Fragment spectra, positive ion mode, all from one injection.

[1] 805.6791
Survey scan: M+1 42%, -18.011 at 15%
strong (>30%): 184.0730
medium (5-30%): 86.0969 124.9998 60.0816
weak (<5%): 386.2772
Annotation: Best ion formula, uncertain: C45H94N2O7P+. Confidence 0.74. Retention time: 13.0 min. Energy setting: 40.
Peak formulas, by exact mass: 60.0816 C3H10N+; 86.0969 C5H12N+; 124.9998 C2H6O4P+; 184.0730 C5H15NO4P+

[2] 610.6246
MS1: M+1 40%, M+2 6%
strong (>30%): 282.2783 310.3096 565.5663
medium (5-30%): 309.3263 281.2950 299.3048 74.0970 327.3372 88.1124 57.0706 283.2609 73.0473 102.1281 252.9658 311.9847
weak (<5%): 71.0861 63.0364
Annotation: Small ions: 102.1281 C6H16N+, 88.1124 C5H14N+, 74.0970 C4H12N+, 57.0706 C4H9+. Retention time: 13.1 min. Energy setting: 40.

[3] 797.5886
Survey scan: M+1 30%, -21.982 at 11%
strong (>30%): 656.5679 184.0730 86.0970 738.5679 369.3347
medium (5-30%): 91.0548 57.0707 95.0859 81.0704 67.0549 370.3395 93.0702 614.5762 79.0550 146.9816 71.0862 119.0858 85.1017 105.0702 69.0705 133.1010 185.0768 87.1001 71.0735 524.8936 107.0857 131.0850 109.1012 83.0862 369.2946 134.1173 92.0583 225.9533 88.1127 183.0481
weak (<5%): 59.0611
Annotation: Composition C45H83NO8P+; not identified further. Class: Glycerophospholipids. The selected precursor is its M+1 isotope peak. Confidence 0.91. Retention time: 13.1 min. Energy setting: 40.

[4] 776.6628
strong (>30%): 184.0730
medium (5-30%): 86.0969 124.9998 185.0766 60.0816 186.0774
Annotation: A weak lead: SM 38:1;O2, C43H87N2O6P, [M+NH4]+. This ion alone may not settle the call. Confidence 0.56. The spectrum may be mixed. Retention time: 13.1 min. Energy setting: 40.
Peak formulas, by exact mass: 60.0816 C3H10N+; 86.0969 C5H12N+; 124.9998 C2H6O4P+

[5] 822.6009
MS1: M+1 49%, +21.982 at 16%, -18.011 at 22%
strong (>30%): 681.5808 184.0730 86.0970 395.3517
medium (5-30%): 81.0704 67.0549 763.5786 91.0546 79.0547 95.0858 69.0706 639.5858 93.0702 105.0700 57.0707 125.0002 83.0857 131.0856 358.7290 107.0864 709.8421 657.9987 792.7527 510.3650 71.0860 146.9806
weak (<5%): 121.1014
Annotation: Best ion formula, uncertain: C47H85NO8P+. Confidence 0.86. Retention time: 12.9 min. Energy setting: 40.
Peak formulas, by exact mass: 57.0707 C4H9+; 67.0549 C5H7+; 69.0706 C5H9+; 71.0860 C5H11+; 79.0547 C6H7+; 81.0704 C6H9+; 83.0857 C6H11+; 86.0970 C5H12N+; 91.0546 C7H7+; 93.0702 C7H9+; 95.0858 C7H11+; 105.0700 C8H9+; 107.0864 C8H11+; 121.1014 C9H13+; 125.0002 C2H6O4P+; 131.0856 C10H11+; 184.0730 C5H15NO4P+; 395.3517 C25H47O3+; 639.5858 C40H80O3P+

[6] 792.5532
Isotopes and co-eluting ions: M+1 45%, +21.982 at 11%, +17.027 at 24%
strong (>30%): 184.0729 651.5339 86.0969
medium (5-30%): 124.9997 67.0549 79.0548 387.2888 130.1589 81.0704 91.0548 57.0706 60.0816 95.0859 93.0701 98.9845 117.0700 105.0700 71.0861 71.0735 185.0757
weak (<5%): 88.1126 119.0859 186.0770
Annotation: Best ion formula, uncertain: C45H79NO8P+. Class: Glycerophospholipids. Confidence 0.85. Retention time: 13.1 min. Energy setting: 40.
Peak formulas, by exact mass: 57.0706 C4H9+; 60.0816 C3H10N+; 67.0549 C5H7+; 71.0861 C5H11+; 79.0548 C6H7+; 81.0704 C6H9+; 86.0969 C5H12N+; 88.1126 C5H14N+; 91.0548 C7H7+; 93.0701 C7H9+; 95.0859 C7H11+; 98.9845 H4O4P+; 105.0700 C8H9+; 117.0700 C9H9+; 119.0859 C9H11+; 124.9997 C2H6O4P+; 130.1589 C8H20N+; 184.0729 C5H15NO4P+; 387.2888 C25H39O3+

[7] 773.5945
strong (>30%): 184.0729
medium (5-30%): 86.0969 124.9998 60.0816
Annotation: Small ions: 86.0969 C5H12N+, 60.0816 C3H10N+. The spectrum may be mixed. Retention time: 13.0 min. Energy setting: 40.

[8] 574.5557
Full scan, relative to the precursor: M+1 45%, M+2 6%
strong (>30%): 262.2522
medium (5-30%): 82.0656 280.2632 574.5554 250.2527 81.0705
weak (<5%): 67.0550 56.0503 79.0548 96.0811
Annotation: Probably Cer 38:2;O2, C38H73NO3, as [M+H-H2O]+. Confidence 0.72. Retention time: 13.0 min. Energy setting: 40.
Peak formulas, by exact mass: 56.0503 C3H6N+; 67.0550 C5H7+; 79.0548 C6H7+; 81.0705 C6H9+; 82.0656 C5H8N+; 96.0811 C6H10N+; 250.2527 C17H32N+; 262.2522 C18H32N+; 280.2632 C18H34NO+; 574.5554 C38H72NO2+ (precursor)

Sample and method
Organism or sample type: Mus musculus
Acquired on: Thermo Q Exactive Plus Orbitrap
This injection: time: 3 days post-surgery; treatment: transverse aortic constriction; method: positive ion mode, reversed phase C18; genotype: Fgf21 floxed control (wild type); material: heart; chromatography: Reversed phase; ACQUITY UPLC CSH C18 (100 x 2.1mm,1.7um)
Project: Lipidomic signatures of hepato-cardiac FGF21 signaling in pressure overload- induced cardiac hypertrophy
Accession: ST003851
